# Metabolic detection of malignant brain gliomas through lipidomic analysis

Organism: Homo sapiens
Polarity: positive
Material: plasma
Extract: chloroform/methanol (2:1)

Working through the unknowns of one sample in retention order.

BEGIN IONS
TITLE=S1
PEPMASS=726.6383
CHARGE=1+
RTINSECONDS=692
59.061 90
67.055 12 C5H7+
81.071 85 C6H9+
88.113 56
91.936 20
95.086 34 C7H11+
97.102 13 C7H13+
107.086 17 C8H11+
109.102 19 C8H13+
119.085 14 C9H11+
135.116 15 C10H15+
147.117 36 C11H15+
157.101 12 C12H13+
159.117 12 C12H15+
161.133 15 C12H17+
359.220 100 C22H31O4+
365.320 84 C27H41+
366.324 17
367.337 12 C27H43+
369.352 89 C27H45+
370.353 14
726.639 88 precursor
END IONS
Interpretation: Best ion formula, uncertain: C47H84NO4+. Likely class: Steroids and steroid derivatives. A better scan would help confirm this.

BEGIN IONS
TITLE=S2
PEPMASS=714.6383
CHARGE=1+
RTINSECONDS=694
67.055 10 C5H7+
69.071 13 C5H9+
81.071 31 C6H9+
83.086 15 C6H11+
93.070 11 C7H9+
95.086 34 C7H11+
97.102 10 C7H13+
107.086 11 C8H11+
109.102 26 C8H13+
119.086 10 C9H11+
121.101 12 C9H13+
133.101 11 C10H13+
135.117 21 C10H15+
147.117 32 C11H15+
149.133 10 C11H17+
159.117 13 C12H15+
161.133 23 C12H17+
175.148 13 C13H19+
367.336 16 C27H43+
369.352 100 C27H45+
370.355 24
403.311 10
END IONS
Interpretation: Best ion formula, uncertain: C46H84NO4+.

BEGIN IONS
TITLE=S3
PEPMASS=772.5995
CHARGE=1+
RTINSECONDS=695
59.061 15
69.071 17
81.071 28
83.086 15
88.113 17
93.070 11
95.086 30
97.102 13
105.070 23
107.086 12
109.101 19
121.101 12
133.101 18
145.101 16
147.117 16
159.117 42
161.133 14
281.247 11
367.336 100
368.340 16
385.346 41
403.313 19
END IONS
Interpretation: Fragments with one fitting formula: 161.133 C12H17+, 159.117 C12H15+, 145.101 C11H13+, 133.101 C10H13+, 121.101 C9H13+, 109.101 C8H13+, 107.086 C8H11+, 105.070 C8H9+, 97.102 C7H13+, 95.086 C7H11+, 93.070 C7H9+, 88.113 C5H14N+, 83.086 C6H11+, 81.071 C6H9+, 69.071 C5H9+, 59.061 C2H7N2+. Formula: undetermined. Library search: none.

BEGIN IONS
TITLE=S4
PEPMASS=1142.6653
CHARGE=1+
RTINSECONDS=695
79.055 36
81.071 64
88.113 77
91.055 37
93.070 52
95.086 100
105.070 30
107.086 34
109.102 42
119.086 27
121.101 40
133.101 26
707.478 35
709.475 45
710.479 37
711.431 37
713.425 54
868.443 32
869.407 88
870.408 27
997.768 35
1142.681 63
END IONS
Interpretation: Fragments with one fitting formula: 133.101 C10H13+, 121.101 C9H13+, 119.086 C9H11+, 109.102 C8H13+, 107.086 C8H11+, 105.070 C8H9+, 95.086 C7H11+, 93.070 C7H9+, 91.055 C7H7+, 88.113 C5H14N+, 81.071 C6H9+, 79.055 C6H7+. Formula: undetermined. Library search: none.

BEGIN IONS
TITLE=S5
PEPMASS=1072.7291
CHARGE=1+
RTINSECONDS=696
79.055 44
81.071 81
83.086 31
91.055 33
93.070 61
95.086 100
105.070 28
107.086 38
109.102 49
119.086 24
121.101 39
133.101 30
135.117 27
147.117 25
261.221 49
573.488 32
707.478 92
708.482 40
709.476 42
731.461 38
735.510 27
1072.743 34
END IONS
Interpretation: Fragments with one fitting formula: 147.117 C11H15+, 135.117 C10H15+, 133.101 C10H13+, 121.101 C9H13+, 119.086 C9H11+, 109.102 C8H13+, 107.086 C8H11+, 105.070 C8H9+, 95.086 C7H11+, 93.070 C7H9+, 91.055 C7H7+, 83.086 C6H11+, 81.071 C6H9+, 79.055 C6H7+. Formula: undetermined. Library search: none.

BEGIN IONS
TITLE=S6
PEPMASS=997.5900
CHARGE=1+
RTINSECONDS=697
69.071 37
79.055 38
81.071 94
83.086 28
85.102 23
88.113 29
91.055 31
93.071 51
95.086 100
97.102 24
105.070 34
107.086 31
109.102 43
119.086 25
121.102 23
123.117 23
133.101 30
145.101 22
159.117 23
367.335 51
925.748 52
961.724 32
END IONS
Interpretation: Fragments with one fitting formula: 159.117 C12H15+, 133.101 C10H13+, 123.117 C9H15+, 121.102 C9H13+, 119.086 C9H11+, 109.102 C8H13+, 107.086 C8H11+, 105.070 C8H9+, 97.102 C7H13+, 95.086 C7H11+, 93.071 C7H9+, 91.055 C7H7+, 88.113 C5H14N+, 85.102 C6H13+, 83.086 C6H11+, 81.071 C6H9+, 79.055 C6H7+, 69.071 C5H9+. Formula: undetermined. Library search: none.

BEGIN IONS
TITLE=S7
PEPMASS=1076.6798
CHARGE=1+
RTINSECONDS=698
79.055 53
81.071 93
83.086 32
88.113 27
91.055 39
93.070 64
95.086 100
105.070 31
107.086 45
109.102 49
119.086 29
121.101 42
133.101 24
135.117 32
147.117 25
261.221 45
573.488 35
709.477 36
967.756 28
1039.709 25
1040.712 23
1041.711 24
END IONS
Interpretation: Precursor loses HCl to 1040.712. Fragments with one fitting formula: 135.117 C10H15+, 133.101 C10H13+, 121.101 C9H13+, 119.086 C9H11+, 109.102 C8H13+, 107.086 C8H11+, 105.070 C8H9+, 95.086 C7H11+, 93.070 C7H9+, 91.055 C7H7+, 88.113 C5H14N+, 83.086 C6H11+, 81.071 C6H9+, 79.055 C6H7+. Formula: undetermined. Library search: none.

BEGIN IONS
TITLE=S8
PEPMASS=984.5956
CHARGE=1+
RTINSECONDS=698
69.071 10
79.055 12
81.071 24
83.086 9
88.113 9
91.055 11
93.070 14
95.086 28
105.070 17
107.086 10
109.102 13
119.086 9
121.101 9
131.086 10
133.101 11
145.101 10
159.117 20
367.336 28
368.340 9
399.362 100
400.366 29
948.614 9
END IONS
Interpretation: Fragments with one fitting formula: 159.117 C12H15+, 133.101 C10H13+, 131.086 C10H11+, 121.101 C9H13+, 119.086 C9H11+, 109.102 C8H13+, 107.086 C8H11+, 105.070 C8H9+, 95.086 C7H11+, 93.070 C7H9+, 91.055 C7H7+, 88.113 C5H14N+, 83.086 C6H11+, 81.071 C6H9+, 79.055 C6H7+, 69.071 C5H9+. Formula: undetermined. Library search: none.

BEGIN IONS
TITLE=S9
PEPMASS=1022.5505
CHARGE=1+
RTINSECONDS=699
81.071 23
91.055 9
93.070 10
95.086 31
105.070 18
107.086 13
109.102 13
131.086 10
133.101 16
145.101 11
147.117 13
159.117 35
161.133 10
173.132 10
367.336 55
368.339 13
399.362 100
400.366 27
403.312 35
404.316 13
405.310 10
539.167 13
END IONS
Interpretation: Fragments with one fitting formula: 145.101 C11H13+, 133.101 C10H13+, 131.086 C10H11+, 109.102 C8H13+, 107.086 C8H11+, 105.070 C8H9+, 95.086 C7H11+, 93.070 C7H9+, 91.055 C7H7+, 81.071 C6H9+. Formula: undetermined. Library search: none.

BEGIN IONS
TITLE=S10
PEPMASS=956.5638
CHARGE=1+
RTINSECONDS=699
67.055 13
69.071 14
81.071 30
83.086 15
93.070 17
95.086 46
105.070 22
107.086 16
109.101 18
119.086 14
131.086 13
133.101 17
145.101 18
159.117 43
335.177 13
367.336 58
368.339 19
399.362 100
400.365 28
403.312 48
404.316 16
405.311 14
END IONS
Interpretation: Fragments with one fitting formula: 145.101 C11H13+, 133.101 C10H13+, 131.086 C10H11+, 119.086 C9H11+, 109.101 C8H13+, 107.086 C8H11+, 105.070 C8H9+, 95.086 C7H11+, 93.070 C7H9+, 83.086 C6H11+, 81.071 C6H9+, 69.071 C5H9+, 67.055 C5H7+. Formula: undetermined. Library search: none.

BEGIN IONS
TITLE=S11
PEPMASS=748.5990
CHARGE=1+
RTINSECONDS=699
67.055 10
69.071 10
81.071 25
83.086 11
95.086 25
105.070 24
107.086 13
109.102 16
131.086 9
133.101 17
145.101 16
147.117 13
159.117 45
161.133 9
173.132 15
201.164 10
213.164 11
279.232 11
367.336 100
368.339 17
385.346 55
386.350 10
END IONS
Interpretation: Fragments with one fitting formula: 147.117 C11H15+, 145.101 C11H13+, 133.101 C10H13+, 131.086 C10H11+, 109.102 C8H13+, 107.086 C8H11+, 105.070 C8H9+, 95.086 C7H11+, 83.086 C6H11+, 81.071 C6H9+, 69.071 C5H9+, 67.055 C5H7+. Formula: undetermined. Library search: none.

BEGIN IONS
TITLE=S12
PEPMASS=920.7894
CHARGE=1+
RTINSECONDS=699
67.055 64 C5H7+
69.071 26 C5H9+
71.086 26 C5H11+
79.055 25 C6H7+
81.071 100 C6H9+
83.086 46 C6H11+
85.102 23 C6H13+
93.070 36 C7H9+
95.086 87 C7H11+
107.086 27 C8H11+
109.102 39 C8H13+
121.101 23 C9H13+
123.117 20 C9H15+
135.117 21 C10H15+
279.232 30 C18H31O2+
399.361 23 C28H47O+
575.503 66 C37H67O4+
576.507 25
591.498 63 C37H67O5+
615.498 60
616.502 19
853.728 23 C55H97O6+
END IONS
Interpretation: Best ion formula, uncertain: C56H106NO8+.

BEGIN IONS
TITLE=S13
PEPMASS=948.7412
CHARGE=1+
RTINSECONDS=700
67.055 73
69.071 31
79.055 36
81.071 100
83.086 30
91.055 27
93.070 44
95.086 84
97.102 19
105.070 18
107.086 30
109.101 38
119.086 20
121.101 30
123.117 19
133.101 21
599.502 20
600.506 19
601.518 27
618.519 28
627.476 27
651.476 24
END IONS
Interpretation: Fragments with one fitting formula: 133.101 C10H13+, 123.117 C9H15+, 121.101 C9H13+, 119.086 C9H11+, 109.101 C8H13+, 107.086 C8H11+, 105.070 C8H9+, 97.102 C7H13+, 95.086 C7H11+, 93.070 C7H9+, 91.055 C7H7+, 83.086 C6H11+, 81.071 C6H9+, 79.055 C6H7+, 69.071 C5H9+, 67.055 C5H7+. Formula: undetermined. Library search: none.

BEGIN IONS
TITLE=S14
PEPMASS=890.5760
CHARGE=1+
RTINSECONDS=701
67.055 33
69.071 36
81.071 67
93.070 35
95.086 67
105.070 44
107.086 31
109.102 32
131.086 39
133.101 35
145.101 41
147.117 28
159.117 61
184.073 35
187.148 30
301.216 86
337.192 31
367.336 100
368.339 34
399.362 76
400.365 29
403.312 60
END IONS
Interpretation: Fragments with one fitting formula: 147.117 C11H15+, 133.101 C10H13+, 131.086 C10H11+, 109.102 C8H13+, 107.086 C8H11+, 105.070 C8H9+, 95.086 C7H11+, 93.070 C7H9+, 81.071 C6H9+, 69.071 C5H9+, 67.055 C5H7+. Formula: undetermined. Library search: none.

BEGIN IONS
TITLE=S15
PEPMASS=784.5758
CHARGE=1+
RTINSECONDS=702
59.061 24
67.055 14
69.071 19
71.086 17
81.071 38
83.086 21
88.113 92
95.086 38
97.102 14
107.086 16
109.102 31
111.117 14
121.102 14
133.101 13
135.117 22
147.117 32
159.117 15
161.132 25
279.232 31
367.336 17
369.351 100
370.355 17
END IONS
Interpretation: Fragments with one fitting formula: 159.117 C12H15+, 135.117 C10H15+, 133.101 C10H13+, 121.102 C9H13+, 111.117 C8H15+, 109.102 C8H13+, 107.086 C8H11+, 97.102 C7H13+, 95.086 C7H11+, 88.113 C5H14N+, 83.086 C6H11+, 81.071 C6H9+, 71.086 C5H11+, 69.071 C5H9+, 67.055 C5H7+, 59.061 C2H7N2+. Formula: undetermined. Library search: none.
